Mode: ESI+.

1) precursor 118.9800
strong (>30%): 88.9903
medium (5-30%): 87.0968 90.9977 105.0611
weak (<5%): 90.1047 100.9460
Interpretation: Reads as inorganic or metal-containing ion. This scan alone may not settle the call. Estimated probability 0.78. Retention 741 s.

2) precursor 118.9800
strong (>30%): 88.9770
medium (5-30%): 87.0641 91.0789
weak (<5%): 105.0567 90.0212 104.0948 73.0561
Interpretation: Reads as inorganic or metal-containing ion. This scan alone may not settle the call. Estimated probability 0.78. Retention 760 s.

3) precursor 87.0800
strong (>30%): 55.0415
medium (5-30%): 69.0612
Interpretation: Ion formula C5H11O+; adduct and structure open. This scan alone may not settle the call. Some main peaks are unassigned, so the spectrum may be mixed. Retention 720 s.

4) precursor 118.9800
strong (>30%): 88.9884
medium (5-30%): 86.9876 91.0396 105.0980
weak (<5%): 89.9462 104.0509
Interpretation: Reads as inorganic or metal-containing ion. This scan alone may not settle the call. Estimated probability 0.78. Retention 747 s.

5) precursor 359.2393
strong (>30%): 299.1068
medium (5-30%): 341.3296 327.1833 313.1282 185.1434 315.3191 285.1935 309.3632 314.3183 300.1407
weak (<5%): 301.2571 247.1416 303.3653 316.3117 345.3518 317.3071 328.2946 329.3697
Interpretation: Reads as siloxane background ion. This scan alone may not settle the call. Estimated probability 0.93. Retention 714 s.

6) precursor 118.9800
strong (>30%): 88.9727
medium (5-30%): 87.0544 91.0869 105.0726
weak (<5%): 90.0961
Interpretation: Reads as inorganic or metal-containing ion. This scan alone may not settle the call. Estimated probability 0.78. Retention 715 s.

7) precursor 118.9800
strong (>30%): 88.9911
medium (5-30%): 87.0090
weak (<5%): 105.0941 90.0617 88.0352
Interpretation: Reads as inorganic or metal-containing ion. This scan alone may not settle the call. Estimated probability 0.78. Retention 726 s.

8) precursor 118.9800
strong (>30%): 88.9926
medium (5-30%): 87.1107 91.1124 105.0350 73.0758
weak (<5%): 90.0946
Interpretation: Reads as inorganic or metal-containing ion. This scan alone may not settle the call. Estimated probability 0.78. Retention 753 s.

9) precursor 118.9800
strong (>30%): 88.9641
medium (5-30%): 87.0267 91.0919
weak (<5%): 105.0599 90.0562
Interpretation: Reads as inorganic or metal-containing ion. This scan alone may not settle the call. Estimated probability 0.78. Retention 774 s.

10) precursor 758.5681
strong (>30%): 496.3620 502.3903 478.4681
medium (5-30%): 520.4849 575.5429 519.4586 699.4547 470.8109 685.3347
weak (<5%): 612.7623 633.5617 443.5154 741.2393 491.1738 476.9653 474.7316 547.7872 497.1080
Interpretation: Best ion formula, uncertain: C42H81NO8P+. This scan alone may not settle the call. Retention 717 s.

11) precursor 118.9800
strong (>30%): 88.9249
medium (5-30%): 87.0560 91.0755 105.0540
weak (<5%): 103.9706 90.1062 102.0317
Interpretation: Reads as inorganic or metal-containing ion. This scan alone may not settle the call. Estimated probability 0.78. Retention 777 s.

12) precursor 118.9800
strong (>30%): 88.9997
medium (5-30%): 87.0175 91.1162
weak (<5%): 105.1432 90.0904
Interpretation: Reads as inorganic or metal-containing ion. This scan alone may not settle the call. Estimated probability 0.78. Retention 717 s.

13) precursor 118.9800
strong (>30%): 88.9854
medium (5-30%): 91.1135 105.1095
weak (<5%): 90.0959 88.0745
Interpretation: Reads as inorganic or metal-containing ion. This scan alone may not settle the call. Estimated probability 0.78. Retention 716 s.

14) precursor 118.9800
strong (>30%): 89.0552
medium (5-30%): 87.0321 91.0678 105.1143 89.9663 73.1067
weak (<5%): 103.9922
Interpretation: Reads as inorganic or metal-containing ion. This scan alone may not settle the call. Estimated probability 0.78. Retention 725 s.

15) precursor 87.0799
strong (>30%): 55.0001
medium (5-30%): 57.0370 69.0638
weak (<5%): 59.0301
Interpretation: Best ion formula, uncertain: C5H11O+. This scan alone may not settle the call. Some main peaks are unassigned, so the spectrum may be mixed. Retention 725 s.

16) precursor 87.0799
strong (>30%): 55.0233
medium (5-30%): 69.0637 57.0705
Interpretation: Best ion formula, uncertain: C5H11O+. This scan alone may not settle the call. Some main peaks are unassigned, so the spectrum may be mixed. Retention 718 s.

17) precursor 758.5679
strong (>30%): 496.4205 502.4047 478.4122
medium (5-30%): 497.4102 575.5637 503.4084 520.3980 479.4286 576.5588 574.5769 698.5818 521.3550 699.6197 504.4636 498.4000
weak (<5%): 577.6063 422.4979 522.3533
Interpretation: Best ion formula, uncertain: C42H81NO8P+. This scan alone may not settle the call. Retention 780 s.

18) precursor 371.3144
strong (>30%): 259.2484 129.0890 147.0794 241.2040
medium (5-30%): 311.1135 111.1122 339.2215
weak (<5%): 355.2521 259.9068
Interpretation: Best ion formula, uncertain: C22H43O4+. This scan alone may not settle the call. Some main peaks are unassigned, so the spectrum may be mixed. Retention 714 s.

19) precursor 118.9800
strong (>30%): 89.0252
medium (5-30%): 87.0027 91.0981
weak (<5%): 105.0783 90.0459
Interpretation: Reads as inorganic or metal-containing ion. This scan alone may not settle the call. Estimated probability 0.78. Retention 723 s.

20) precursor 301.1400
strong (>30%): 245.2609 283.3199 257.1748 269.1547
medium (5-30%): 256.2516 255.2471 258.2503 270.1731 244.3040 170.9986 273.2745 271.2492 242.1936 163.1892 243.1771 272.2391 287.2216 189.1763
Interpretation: Best ion formula, uncertain: C16H22NaO4+. This ion alone may not settle the call. Some main peaks are unassigned, so the spectrum may be mixed. Retention 719 s.

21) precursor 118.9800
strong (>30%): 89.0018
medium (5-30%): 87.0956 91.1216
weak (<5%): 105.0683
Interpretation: Reads as inorganic or metal-containing ion. This scan alone may not settle the call. Estimated probability 0.78. Retention 718 s.

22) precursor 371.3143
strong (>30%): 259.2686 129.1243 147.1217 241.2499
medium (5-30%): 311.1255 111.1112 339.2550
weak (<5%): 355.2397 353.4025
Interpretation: Best ion formula, uncertain: C22H43O4+. This scan alone may not settle the call. Some main peaks are unassigned, so the spectrum may be mixed. Retention 713 s.

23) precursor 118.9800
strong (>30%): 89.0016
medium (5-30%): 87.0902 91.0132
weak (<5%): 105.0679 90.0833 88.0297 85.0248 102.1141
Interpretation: Reads as inorganic or metal-containing ion. This scan alone may not settle the call. Estimated probability 0.78. Retention 722 s.

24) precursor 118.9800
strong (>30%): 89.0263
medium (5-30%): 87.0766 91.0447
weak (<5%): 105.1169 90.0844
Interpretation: Reads as inorganic or metal-containing ion. This scan alone may not settle the call. Estimated probability 0.78. Retention 724 s.

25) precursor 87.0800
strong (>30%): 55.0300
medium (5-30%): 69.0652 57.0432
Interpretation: Ion formula C5H11O+; adduct and structure open. This scan alone may not settle the call. Some main peaks are unassigned, so the spectrum may be mixed. Retention 714 s.

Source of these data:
Species: Homo sapiens
MS platform: LTQ Orbitrap Velos (Thermo Scientific)
Material: maternal plasma
Title: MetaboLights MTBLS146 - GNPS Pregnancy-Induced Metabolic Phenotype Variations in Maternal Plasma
